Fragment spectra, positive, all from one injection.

Scan(spectrum=1, precursorMz=566.6215, precursorCharge="1+", moz=np.array([97.101,111.117,267.268,282.279,282.316,283.282,296.332,298.310,300.326,310.310,311.313,352.357,370.367,518.564,520.582,536.576,547.598,566.626]), relInt=np.array([7,7,15,17,42,9,8,15,100,17,10,11,19,8,23,25,7,97]), ann=["C7H13+","C8H15+","C18H35O+","","C19H40N+","","C20H42N+","C19H40NO+","C19H42NO+","","","","","C36H72N+","C36H74N+","C36H74NO+","","C38H80NO+ precursor"])
Result: Tentative composition C38H80NO+. A better scan would help confirm this. Retention 4052 s.

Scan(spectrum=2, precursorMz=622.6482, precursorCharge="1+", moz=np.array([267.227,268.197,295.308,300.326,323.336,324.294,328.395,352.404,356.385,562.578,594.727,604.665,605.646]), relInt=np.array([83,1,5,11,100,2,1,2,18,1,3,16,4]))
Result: Tentative composition C41H84NO2+. A better scan would help confirm this. Some main peaks are unassigned, so the spectrum may be mixed. Retention 4065 s.

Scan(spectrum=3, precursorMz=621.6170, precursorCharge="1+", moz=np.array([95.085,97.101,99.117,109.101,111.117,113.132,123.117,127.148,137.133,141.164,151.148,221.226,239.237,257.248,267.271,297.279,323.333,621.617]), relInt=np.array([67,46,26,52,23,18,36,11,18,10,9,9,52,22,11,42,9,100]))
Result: Ranked ion formulas (unconfirmed): C41H81O3+ (87% of fragment height). If right, neutral C41H80O3, [M+H]+. Assuming C41H81O3+: fragments: 297.279 C19H37O2+, 257.248 C16H33O2+, 239.237 C16H31O+, 221.226 C16H29+, 151.148 C11H19+, 141.164 C10H21+, 137.133 C10H17+, 127.148 C9H19+, 123.117 C9H15+, 113.132 C8H17+, 111.117 C8H15+, 109.101 C8H13+, 99.117 C7H15+, 97.101 C7H13+, 95.085 C7H11+. Retention 4088 s.

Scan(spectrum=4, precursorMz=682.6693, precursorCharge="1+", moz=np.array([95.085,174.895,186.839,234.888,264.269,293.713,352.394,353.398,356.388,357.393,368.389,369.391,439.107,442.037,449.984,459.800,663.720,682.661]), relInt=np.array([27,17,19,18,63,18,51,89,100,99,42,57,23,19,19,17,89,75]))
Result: Tentative composition C43H88NO4+. Retention 4091 s.

Scan(spectrum=5, precursorMz=505.3989, moz=np.array([95.085,97.101,109.101,111.117,123.117,123.978,151.147,256.097,275.128,288.266,489.956]), relInt=np.array([60,50,100,31,43,19,23,16,16,15,16]), ann=["C7H11+","C7H13+","C8H13+","C8H15+","C9H15+","","C11H19+","","C16H19O4+","",""])
Result: Tentative composition C30H53N2O4+. A better scan would help confirm this. Retention 4106 s.

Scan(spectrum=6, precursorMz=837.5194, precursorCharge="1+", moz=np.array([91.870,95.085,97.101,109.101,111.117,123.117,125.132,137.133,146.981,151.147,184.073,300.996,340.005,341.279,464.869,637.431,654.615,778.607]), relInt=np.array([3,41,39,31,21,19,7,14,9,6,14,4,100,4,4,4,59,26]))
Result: Small ions: 137.133 C10H17+, 125.132 C9H17+, 123.117 C9H15+, 111.117 C8H15+, 109.101 C8H13+, 97.101 C7H13+, 95.085 C7H11+. Retention 4109 s.

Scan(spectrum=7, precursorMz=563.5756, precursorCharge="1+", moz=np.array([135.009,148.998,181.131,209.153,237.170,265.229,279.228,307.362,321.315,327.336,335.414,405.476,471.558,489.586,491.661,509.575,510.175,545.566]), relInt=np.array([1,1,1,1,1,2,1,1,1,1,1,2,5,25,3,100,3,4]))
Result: Tentative composition C38H75O2+. A better scan would help confirm this. Some main peaks are unassigned, so the spectrum may be mixed. Retention 4127 s.

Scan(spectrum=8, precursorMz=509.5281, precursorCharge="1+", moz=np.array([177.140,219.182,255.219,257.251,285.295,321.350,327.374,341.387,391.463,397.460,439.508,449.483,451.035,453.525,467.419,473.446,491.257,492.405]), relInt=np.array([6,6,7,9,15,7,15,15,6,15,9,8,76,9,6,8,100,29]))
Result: Tentative composition C34H69O2+. Some main peaks are unassigned, so the spectrum may be mixed. Retention 4136 s.

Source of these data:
Organism: Homo sapiens
Acquired on: LTQ Orbitrap Velos
Treatment: mock infection
Time: 24 hours
Method: lipidomics, positive mode
Material: Calu-3 2B4 cells
Study: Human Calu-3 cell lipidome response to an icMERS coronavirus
